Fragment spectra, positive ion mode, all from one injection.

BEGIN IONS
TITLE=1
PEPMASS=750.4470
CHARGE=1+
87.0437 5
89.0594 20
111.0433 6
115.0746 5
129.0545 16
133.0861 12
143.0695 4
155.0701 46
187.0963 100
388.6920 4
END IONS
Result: Likely formula C33H64O17 ([M+NH4]+, ion C33H68NO17+). Estimated probability 0.81. RT = 657 s.
Candidates for C33H64O17 [M+NH4]+, with the chance of each: 15% COC(=O)CCCCC(=O)OCCOCCOCCOCCOCCOCCOCCOCCOCCOCCOCCOCCOCCO (in silico); 4% COCCOCCOCCOCCOCCOCCOCCOCCOCCOCCOCCOCCOCCOC(=O)CCCCC(=O)O (in silico); 81% something else
Peak formulas, by exact mass: 87.0437 C4H7O2+; 89.0594 C4H9O2+; 111.0433 C6H7O2+; 115.0746 C6H11O2+; 129.0545 C6H9O3+; 133.0861 C6H13O3+; 143.0695 C7H11O3+; 155.0701 C8H11O3+; 187.0963 C9H15O4+

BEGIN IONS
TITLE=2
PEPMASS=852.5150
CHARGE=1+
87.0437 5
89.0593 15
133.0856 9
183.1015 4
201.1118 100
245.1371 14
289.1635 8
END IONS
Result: Best ion formula, uncertain: C38H78NO19+. Estimated probability 0.70. RT = 671 s.
Candidates for C38H74O19 [M+NH4]+, with the chance of each: 16% O=C(O)CCCCCCC(=O)OCCOCCOCCOCCOCCOCCOCCOCCOCCOCCOCCOCCOCCOCCOCCO (in silico); 84% something else
Peak formulas, by exact mass: 87.0437 C4H7O2+; 89.0593 C4H9O2+; 133.0856 C6H13O3+; 183.1015 C10H15O3+; 201.1118 C10H17O4+; 245.1371 C12H21O5+; 289.1635 C14H25O6+

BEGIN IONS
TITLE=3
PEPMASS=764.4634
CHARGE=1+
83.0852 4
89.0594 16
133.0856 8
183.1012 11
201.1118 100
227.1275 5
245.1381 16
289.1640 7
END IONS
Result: Likely formula C34H66O17 ([M+NH4]+, ion C34H70NO17+). Estimated probability 0.83. RT = 652 s.
Candidates for C34H66O17 [M+NH4]+, with the chance of each: 15% O=C(O)CCCCCCC(=O)OCCOCCOCCOCCOCCOCCOCCOCCOCCOCCOCCOCCOCCO (in silico); 85% something else
Peak formulas, by exact mass: 83.0852 C6H11+; 89.0594 C4H9O2+; 133.0856 C6H13O3+; 183.1012 C10H15O3+; 201.1118 C10H17O4+; 227.1275 C12H19O4+; 245.1381 C12H21O5+; 289.1640 C14H25O6+

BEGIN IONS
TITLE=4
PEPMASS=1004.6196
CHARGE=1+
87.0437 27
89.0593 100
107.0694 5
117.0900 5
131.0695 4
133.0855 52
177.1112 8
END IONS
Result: [M+NH4]+ of C44H90O23, probably OCCOCCOCCOCCOCCOCCOCCOCCOCCOCCOCCOCCOCCOCCOCCOCCOCCOCCOCCOCCOCCOCCO. Estimated probability 0.74. RT = 557 s.
Candidates for C44H90O23 [M+NH4]+, with the chance of each: 74% OCCOCCOCCOCCOCCOCCOCCOCCOCCOCCOCCOCCOCCOCCOCCOCCOCCOCCOCCOCCOCCOCCO; 26% something else
Peak formulas, by exact mass: 87.0437 C4H7O2+; 89.0593 C4H9O2+ from *CCOCCO; 107.0694 C4H11O3+ from *OCCOCCO; 117.0900 C6H13O2+; 131.0695 C6H11O3+; 133.0855 C6H13O3+ from *CCOCCOCCO; 177.1112 C8H17O4+ from *CCOCCOCCOCCO

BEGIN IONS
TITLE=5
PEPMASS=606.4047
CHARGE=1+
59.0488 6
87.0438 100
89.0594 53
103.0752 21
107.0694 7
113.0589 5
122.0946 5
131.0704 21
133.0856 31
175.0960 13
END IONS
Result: Best ion formula, uncertain: C27H60NO13+. The call may need more than this one scan. Estimated probability 0.57. RT = 682 s.
Peak formulas, by exact mass: 59.0488 C3H7O+; 87.0438 C4H7O2+; 89.0594 C4H9O2+; 103.0752 C5H11O2+; 107.0694 C4H11O3+; 113.0589 C6H9O2+; 131.0704 C6H11O3+; 133.0856 C6H13O3+; 175.0960 C8H15O4+

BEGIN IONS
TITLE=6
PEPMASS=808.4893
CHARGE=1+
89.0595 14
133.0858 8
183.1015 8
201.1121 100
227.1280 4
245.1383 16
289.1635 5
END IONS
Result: Likely formula C36H70O18 ([M+NH4]+, ion C36H74NO18+). Estimated probability 0.89. RT = 662 s.
Candidates for C36H70O18 [M+NH4]+, with the chance of each: 15% O=C(O)CCCCCCC(=O)OCCOCCOCCOCCOCCOCCOCCOCCOCCOCCOCCOCCOCCOCCO (in silico); 5% O=C(CCCCCCC(=O)OCCOCCOCCOCCOCCOCCOCCO)OCCOCCOCCOCCOCCOCCOCCO (in silico); 80% something else
Peak formulas, by exact mass: 89.0595 C4H9O2+; 133.0858 C6H13O3+; 183.1015 C10H15O3+; 201.1121 C10H17O4+; 227.1280 C12H19O4+; 245.1383 C12H21O5+; 289.1635 C14H25O6+

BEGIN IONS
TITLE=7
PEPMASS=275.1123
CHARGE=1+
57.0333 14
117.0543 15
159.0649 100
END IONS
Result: Best ion formula, uncertain: C12H19O7+. Estimated probability 0.57. RT = 587 s.
Candidates for C12H18O7 [M+H]+, with the chance of each: 9% 2,3-diacetyloxypropyl 4-oxopentanoate, CC(=O)CCC(=O)OCC(COC(C)=O)OC(C)=O; 8% CC(=O)CCC(=O)OC(COC(C)=O)COC(C)=O (in silico); 83% something else
Peak formulas, by exact mass: 57.0333 C3H5O+; 117.0543 C5H9O3+ (C7H10O4 lost); 159.0649 C7H11O4+ (C5H8O3 lost)

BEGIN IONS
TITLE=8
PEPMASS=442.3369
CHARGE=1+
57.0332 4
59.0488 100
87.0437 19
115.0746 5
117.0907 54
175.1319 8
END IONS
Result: [M+NH4]+ of C21H44O8, probably PPG (7), CC(O)COC(C)COC(C)COC(C)COC(C)COC(C)COC(C)CO. Estimated probability 0.84. RT = 690 s.
Candidates for C21H44O8 [M+NH4]+, with the chance of each: 84% PPG (7), CC(O)COC(C)COC(C)COC(C)COC(C)COC(C)COC(C)CO; 3% CC(O)COCC(C)OCC(C)OCC(C)OCC(C)OCC(C)OCC(C)O; 13% something else
Peak formulas, by exact mass: 57.0332 C3H5O+; 59.0488 C3H7O+; 87.0437 C4H7O2+; 115.0746 C6H11O2+; 117.0907 C6H13O2+; 175.1319 C9H19O3+

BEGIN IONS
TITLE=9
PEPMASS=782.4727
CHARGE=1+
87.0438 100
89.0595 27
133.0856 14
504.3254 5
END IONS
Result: By mass alone: 133.0856 C6H13O3+, 89.0595 C4H9O2+, 87.0438 C4H7O2+. No formula scored well. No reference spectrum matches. RT = 565 s

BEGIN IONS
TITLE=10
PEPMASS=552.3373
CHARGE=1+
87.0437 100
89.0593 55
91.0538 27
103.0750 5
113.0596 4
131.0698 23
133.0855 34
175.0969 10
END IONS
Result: Likely formula C26H46O11 ([M+NH4]+, ion C26H50NO11+). Estimated probability 0.78. RT = 689 s.
Candidates for C26H46O11 [M+NH4]+, with the chance of each: 16% OCCOCCOCCOCCOCCOCCOCCOCCOCCOCCOc1ccccc1; 5% OCCOCCOCCOCCOCCOCCOCCOCCOCCOCC(O)c1ccccc1; 4% OCCOCCOCCOCCOCCOCCOCCOCCOCCOCOCc1ccccc1 (in silico); 75% something else
Peak formulas, by exact mass: 87.0437 C4H7O2+; 89.0593 C4H9O2+; 91.0538 C7H7+; 103.0750 C5H11O2+; 113.0596 C6H9O2+; 131.0698 C6H11O3+; 133.0855 C6H13O3+; 175.0969 C8H15O4+

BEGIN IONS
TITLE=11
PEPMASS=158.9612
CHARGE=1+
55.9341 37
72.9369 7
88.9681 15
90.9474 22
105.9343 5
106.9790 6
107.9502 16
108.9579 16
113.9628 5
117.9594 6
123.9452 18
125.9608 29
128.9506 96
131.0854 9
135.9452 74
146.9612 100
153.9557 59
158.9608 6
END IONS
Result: Reads as inorganic or metal-containing ion. Estimated probability 0.80. RT = 617 s

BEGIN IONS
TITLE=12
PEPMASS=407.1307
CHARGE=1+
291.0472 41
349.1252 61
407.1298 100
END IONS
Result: Best ion formula, uncertain: C18H24NaO9+. This scan alone may not settle the call. Estimated probability 0.72. RT = 630 s.
Peak formulas, by exact mass: 291.0472 C12H12NaO7+ (C6H12O2 lost); 349.1252 C16H22NaO7+ (C2H2O2 lost); 407.1298 precursor

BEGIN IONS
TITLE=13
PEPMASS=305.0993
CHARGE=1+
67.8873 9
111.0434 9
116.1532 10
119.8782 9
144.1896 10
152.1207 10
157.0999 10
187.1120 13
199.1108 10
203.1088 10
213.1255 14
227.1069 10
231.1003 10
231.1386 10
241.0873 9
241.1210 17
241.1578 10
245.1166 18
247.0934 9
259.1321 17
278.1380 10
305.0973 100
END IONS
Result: Best ion formula, uncertain: C14H18NaO6+. This scan alone may not settle the call. RT = 564 s

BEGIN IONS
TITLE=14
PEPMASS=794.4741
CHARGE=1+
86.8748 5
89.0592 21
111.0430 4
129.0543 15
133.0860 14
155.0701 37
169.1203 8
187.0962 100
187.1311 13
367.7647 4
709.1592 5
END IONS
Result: By mass alone: 155.0701 C8H11O3+, 133.0860 C6H13O3+, 129.0543 C6H9O3+, 89.0592 C4H9O2+. No formula scored well. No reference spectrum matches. RT = 667 s

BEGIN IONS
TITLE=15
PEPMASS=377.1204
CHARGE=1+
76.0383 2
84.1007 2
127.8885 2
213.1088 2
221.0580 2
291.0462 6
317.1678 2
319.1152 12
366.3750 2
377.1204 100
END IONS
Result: Best ion formula, uncertain: C17H22NaO8+. Estimated probability 0.51. RT = 670 s.
Peak formulas, by exact mass: 213.1088 C9H18NaO4+ (C8H4O4 lost); 291.0462 C12H12NaO7+ (C5H10O lost); 319.1152 C15H20NaO6+ (C2H2O2 lost); 377.1204 precursor

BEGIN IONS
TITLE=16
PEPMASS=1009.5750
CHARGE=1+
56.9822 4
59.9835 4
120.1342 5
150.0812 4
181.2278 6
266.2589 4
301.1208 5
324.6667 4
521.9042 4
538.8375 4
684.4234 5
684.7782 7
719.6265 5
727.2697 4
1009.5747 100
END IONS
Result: Best ion formula, uncertain: C44H90NaO23+. This ion alone may not settle the call. RT = 557 s

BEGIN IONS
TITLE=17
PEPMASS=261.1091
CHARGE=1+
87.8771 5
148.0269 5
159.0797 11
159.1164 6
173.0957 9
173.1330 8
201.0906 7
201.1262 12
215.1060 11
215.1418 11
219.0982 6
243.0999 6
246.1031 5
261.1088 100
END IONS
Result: Best ion formula, uncertain: C13H18NaO4+. This scan alone may not settle the call. RT = 684 s

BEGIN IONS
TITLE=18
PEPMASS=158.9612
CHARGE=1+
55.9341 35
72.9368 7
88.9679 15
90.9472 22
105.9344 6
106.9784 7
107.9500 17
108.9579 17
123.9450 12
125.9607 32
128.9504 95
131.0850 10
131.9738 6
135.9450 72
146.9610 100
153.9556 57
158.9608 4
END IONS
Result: Reads as inorganic or metal-containing ion. Estimated probability 0.80. RT = 683 s

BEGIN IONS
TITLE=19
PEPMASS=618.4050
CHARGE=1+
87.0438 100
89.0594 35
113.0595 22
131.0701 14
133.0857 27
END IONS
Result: Likely formula C28H56O13 ([M+NH4]+, ion C28H60NO13+). Estimated probability 0.88. RT = 632 s.
Candidates for C28H56O13 [M+NH4]+, with the chance of each: 21% CCCCOCCOCCOCCOCCOCCOCCOCCOCCOCCOCCOCCOC(C)=O; 4% CCCCOCCOCCOCCOCCOCCOCCOCCOCCOCCOCCOCCC(=O)OC; 75% something else
Peak formulas, by exact mass: 87.0438 C4H7O2+; 89.0594 C4H9O2+; 113.0595 C6H9O2+; 131.0701 C6H11O3+; 133.0857 C6H13O3+

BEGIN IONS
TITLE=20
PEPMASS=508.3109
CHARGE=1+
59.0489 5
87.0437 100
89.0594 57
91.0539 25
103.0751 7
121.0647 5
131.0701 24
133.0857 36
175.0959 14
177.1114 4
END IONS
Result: Best ion formula, uncertain: C24H46NO10+. Estimated probability 0.58. RT = 673 s.
Candidates for C24H42O10 [M+NH4]+, with the chance of each: 15% OCCOCCOCCOCCOCCOCCOCCOCCOCCOc1ccccc1; 85% something else
Peak formulas, by exact mass: 59.0489 C3H7O+; 87.0437 C4H7O2+; 89.0594 C4H9O2+; 91.0539 C7H7+; 103.0751 C5H11O2+; 121.0647 C8H9O+; 131.0701 C6H11O3+; 133.0857 C6H13O3+; 175.0959 C8H15O4+; 177.1114 C8H17O4+

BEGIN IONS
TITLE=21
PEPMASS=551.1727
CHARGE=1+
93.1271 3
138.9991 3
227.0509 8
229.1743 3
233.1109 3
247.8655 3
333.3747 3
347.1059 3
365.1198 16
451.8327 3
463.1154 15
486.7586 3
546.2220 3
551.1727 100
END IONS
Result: The ion is C24H32NaO13+. This scan alone may not settle the call. RT = 614 s

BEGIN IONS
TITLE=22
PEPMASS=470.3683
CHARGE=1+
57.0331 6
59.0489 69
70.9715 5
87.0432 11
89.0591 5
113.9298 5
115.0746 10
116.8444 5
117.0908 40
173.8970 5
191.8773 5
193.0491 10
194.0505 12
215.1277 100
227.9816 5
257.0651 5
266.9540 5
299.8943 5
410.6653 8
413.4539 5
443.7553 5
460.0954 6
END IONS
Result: Likely formula C23H48O8 ([M+NH4]+, ion C23H52NO8+). This scan alone may not settle the call. Estimated probability 0.89. RT = 693 s.
Candidates for C23H48O8 [M+NH4]+, with the chance of each: 19% CCOC(C)COC(C)COC(C)COC(C)COC(C)COC(C)COC(C)CO; 12% CCOCC(C)OCC(C)OCC(C)OCC(C)OCC(C)OCC(C)OCC(C)O; 69% something else
Peak formulas, by exact mass: 57.0331 C3H5O+; 59.0489 C3H7O+; 87.0432 C4H7O2+; 89.0591 C4H9O2+; 115.0746 C6H11O2+; 117.0908 C6H13O2+; 215.1277 C11H19O4+

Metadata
Source given for the study: environmental samples
Instrument: Q Exactive
Study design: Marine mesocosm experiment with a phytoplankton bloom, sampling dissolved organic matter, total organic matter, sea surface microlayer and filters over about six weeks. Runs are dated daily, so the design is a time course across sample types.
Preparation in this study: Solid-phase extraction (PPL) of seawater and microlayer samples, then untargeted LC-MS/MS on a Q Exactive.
Material: sea surface microlayer
Setting: seaspray mesocosm
Extract: solid-phase extraction (PPL)
Dataset: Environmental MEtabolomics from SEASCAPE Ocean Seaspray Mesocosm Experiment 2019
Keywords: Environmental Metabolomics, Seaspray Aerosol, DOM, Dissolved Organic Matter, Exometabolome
